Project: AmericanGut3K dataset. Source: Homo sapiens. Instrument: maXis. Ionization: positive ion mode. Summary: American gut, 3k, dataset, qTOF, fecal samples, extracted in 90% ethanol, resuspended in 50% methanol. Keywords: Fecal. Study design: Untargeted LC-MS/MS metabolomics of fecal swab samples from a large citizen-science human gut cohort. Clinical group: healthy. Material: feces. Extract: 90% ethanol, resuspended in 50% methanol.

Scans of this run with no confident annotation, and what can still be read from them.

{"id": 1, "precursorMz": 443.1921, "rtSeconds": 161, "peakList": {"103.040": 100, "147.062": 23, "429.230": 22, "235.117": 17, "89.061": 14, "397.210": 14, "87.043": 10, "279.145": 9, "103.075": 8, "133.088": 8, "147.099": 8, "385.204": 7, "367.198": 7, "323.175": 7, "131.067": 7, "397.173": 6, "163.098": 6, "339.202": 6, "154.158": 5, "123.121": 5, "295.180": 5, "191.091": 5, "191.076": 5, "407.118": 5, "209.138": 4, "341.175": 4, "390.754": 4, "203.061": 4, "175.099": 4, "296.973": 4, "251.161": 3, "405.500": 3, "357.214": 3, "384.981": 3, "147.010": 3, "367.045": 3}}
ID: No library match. Formula: undetermined. Low-mass fragments fit 154.158 C10H20N+, 89.061 C4H9O2+, 87.043 C4H7O2+.

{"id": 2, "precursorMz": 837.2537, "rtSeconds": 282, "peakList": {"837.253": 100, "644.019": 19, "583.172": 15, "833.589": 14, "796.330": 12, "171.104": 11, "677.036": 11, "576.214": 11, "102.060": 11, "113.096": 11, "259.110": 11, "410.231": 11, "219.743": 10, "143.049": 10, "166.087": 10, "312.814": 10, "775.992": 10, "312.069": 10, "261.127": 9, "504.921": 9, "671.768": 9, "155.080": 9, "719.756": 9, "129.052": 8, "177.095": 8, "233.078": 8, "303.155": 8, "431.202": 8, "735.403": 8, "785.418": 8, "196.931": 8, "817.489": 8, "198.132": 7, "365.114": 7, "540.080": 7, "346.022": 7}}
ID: Tentative composition C40H46NaO18+. This ion alone may not settle the call.

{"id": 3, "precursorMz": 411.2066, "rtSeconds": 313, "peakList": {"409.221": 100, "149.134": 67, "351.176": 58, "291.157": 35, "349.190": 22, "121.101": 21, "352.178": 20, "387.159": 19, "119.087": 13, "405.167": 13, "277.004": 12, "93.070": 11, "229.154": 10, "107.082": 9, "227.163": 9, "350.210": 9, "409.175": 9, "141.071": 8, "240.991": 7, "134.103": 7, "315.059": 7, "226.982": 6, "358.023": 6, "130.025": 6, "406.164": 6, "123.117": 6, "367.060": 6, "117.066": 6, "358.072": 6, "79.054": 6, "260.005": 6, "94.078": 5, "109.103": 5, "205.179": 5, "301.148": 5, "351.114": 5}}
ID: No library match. Formula: undetermined. Low-mass fragments fit 123.117 C9H15+, 121.101 C9H13+, 93.070 C7H9+, 79.054 C6H7+.

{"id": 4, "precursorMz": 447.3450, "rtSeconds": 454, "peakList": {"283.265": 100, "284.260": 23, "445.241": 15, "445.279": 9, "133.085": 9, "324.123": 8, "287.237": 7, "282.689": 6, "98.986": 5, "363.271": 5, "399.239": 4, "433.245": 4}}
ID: Tentative composition C26H48NaO4+. This ion alone may not settle the call.

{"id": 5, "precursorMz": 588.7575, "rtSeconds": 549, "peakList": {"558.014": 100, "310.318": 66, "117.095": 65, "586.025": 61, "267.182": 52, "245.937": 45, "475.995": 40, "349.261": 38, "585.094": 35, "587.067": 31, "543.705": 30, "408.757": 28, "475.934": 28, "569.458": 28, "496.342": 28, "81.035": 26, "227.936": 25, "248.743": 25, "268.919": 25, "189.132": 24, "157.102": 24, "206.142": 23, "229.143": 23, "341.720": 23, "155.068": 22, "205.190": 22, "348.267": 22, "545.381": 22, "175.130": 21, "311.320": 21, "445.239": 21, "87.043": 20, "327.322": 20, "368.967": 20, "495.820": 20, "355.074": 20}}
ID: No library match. Formula: undetermined. Low-mass fragments fit 157.102 C12H13+, 87.043 C4H7O2+.

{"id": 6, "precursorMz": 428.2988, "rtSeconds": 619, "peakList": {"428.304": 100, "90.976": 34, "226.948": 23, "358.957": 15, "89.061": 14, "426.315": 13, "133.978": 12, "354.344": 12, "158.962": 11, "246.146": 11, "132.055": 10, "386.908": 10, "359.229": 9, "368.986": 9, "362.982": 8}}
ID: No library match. Formula: undetermined. Low-mass fragments fit 132.055 C7H6N3+, 89.061 C4H9O2+.
